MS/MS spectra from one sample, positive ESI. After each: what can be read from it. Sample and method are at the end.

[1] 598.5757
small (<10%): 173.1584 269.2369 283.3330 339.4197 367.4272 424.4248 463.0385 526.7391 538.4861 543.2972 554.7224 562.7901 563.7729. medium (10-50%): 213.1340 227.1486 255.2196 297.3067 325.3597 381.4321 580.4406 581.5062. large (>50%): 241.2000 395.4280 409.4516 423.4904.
Ion formula C37H76NO4+; adduct and structure open. A better scan would help confirm this. RT = 4032 s

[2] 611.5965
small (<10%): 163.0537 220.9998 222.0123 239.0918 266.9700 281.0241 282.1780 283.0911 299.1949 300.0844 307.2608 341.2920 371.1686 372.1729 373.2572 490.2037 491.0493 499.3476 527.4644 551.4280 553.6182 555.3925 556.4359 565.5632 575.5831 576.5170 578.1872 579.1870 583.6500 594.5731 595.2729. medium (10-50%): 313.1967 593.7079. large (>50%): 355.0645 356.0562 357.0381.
Ion formula C39H79O4+; adduct and structure open. A better scan would help confirm this. Much of the strong signal is not assigned to this ion. RT = 4013 s

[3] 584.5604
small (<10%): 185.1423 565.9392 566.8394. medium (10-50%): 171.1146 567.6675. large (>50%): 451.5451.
Ion formula probably C36H74NO4+. A better scan would help confirm this. RT = 4012 s

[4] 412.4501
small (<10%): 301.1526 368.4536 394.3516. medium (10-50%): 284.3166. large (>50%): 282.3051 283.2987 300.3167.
Ion formula C27H58NO+; adduct and structure open. A better scan would help confirm this. Much of the strong signal is not assigned to this ion. RT = 4008 s

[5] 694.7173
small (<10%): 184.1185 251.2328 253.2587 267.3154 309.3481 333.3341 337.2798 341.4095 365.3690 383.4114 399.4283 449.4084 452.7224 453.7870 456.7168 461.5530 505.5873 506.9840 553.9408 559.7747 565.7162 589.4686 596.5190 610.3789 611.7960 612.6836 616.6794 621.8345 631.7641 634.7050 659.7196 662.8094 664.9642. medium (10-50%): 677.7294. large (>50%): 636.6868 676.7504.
Reads as inorganic or metal-containing ion. Estimated probability 0.65. RT = 4022 s

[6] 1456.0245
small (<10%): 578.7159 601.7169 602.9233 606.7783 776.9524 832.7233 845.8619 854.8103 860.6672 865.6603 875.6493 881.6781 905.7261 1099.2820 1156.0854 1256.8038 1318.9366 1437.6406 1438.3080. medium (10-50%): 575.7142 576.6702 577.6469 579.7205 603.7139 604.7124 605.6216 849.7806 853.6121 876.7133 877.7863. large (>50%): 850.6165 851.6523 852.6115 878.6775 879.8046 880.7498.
Ion formula probably C81H149O17P2+. This ion alone may not settle the call. Much of the strong signal is not assigned to this ion. RT = 4020 s

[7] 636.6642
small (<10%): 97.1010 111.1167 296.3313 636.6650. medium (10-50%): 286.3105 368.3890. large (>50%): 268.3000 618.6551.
[M+H]+ of C42H85NO2; a weak lead is N-[(2S,3R)-3-hydroxyoctadecan-2-yl]tetracosanamide, CCCCCCCCCCCCCCCCCCCCCCCC(=O)NC(C)C(O)CCCCCCCCCCCCCCC or something close to it. Estimated probability 0.53. RT = 4017 s.
Chance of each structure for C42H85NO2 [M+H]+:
N-[(2S,3R)-3-hydroxyoctadecan-2-yl]tetracosanamide, CCCCCCCCCCCCCCCCCCCCCCCC(=O)NC(C)C(O)CCCCCCCCCCCCCCC, p=0.53
N-(1-hydroxyoctadecan-2-yl)tetracosanamide, CCCCCCCCCCCCCCCCCCCCCCCC(=O)NC(CO)CCCCCCCCCCCCCCCC, p=0.05
other, p=0.42
Fragment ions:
m/z 268.3000 C18H38N+
m/z 286.3105 C18H40NO+
m/z 368.3890 C24H50NO+
m/z 618.6551 C42H84NO+ loss of H2O
m/z 636.6650 C42H86NO2+ (precursor)

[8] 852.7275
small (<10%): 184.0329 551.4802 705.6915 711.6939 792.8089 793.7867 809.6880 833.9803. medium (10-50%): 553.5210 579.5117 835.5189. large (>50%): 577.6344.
Ion formula probably C51H98NO8+. A better scan would help confirm this. RT = 4019 s

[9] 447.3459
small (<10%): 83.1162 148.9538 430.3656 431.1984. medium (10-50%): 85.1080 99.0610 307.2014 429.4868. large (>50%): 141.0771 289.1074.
Ion formula probably C28H47O4+. A better scan would help confirm this. Much of the strong signal is not assigned to this ion. RT = 4006 s

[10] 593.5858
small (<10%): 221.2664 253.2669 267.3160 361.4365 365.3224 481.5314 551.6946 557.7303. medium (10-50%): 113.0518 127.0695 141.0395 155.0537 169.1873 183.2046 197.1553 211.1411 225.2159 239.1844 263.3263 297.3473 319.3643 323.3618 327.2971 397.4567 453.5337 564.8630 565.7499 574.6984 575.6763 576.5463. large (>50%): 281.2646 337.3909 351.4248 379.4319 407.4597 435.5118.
Ion formula probably C39H77O3+. A better scan would help confirm this. RT = 4011 s

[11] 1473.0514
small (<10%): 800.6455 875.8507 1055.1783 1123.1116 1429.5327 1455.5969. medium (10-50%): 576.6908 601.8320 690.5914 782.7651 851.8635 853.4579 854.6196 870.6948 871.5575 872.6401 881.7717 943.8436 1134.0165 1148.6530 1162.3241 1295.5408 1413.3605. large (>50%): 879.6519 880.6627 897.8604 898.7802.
Ion formula probably C81H152NO17P2+. Much of the strong signal is not assigned to this ion. RT = 4019 s

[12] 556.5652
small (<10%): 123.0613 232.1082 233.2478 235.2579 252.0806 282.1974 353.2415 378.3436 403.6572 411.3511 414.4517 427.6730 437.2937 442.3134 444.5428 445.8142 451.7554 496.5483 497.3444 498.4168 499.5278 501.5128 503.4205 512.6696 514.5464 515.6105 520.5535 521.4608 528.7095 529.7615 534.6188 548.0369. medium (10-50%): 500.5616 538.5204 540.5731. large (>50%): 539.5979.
Ion formula probably C35H74NO3+. RT = 4003 s

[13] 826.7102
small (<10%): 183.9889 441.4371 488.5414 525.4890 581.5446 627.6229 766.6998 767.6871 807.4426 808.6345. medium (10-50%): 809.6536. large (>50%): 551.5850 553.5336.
Ion formula C49H96NO8+; adduct and structure open. A better scan would help confirm this. RT = 4014 s

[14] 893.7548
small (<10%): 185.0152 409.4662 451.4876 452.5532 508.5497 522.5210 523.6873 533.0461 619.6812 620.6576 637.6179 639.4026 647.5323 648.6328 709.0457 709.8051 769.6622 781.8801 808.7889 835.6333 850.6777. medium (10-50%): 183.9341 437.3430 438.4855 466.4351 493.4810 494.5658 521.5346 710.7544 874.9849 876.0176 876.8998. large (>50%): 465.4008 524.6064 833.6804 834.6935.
Ion formula probably C53H101N2O8+. This ion alone may not settle the call. RT = 4023 s

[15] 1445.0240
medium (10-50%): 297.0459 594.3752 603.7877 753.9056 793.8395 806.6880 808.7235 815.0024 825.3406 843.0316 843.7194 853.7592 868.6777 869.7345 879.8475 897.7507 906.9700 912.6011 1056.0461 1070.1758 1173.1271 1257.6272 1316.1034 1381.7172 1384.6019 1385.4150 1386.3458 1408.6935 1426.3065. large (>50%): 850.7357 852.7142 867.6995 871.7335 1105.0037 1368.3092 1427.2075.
Ion formula probably C77H149NNaO17P2+. This ion alone may not settle the call. Much of the strong signal is not assigned to this ion. RT = 4033 s

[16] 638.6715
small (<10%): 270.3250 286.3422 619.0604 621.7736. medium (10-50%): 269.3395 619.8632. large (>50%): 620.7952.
Reads as inorganic or metal-containing ion. Estimated probability 0.80. RT = 4022 s

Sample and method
Source: Homo sapiens
MS platform: LTQ Orbitrap Velos
Sample metadata: material: Calu-3 2B4 cells; method: lipidomics, positive mode; treatment: MERS-CoV delta16 mutant infection; time: 12 hours
Data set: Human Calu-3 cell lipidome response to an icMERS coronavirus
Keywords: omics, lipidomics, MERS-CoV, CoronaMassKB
